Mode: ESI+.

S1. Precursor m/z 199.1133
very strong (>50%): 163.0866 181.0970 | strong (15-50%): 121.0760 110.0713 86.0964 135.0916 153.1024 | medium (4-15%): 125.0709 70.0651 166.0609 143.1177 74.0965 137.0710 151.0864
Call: Formula: undetermined. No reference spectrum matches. The spectrum may be mixed. tR 1.9 min. Collision energy 30.

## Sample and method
Source: Lacticaseibacillus casei
Instrument: Thermo Orbitrap Exploris 120
This injection: material: bacterial cells; treatment: hydrogen peroxide oxidative stress; dose: 1.5 mM; method: positive ion mode, reversed phase; medium: MRS; genotype: evolved strain; time: 2 hours
Project: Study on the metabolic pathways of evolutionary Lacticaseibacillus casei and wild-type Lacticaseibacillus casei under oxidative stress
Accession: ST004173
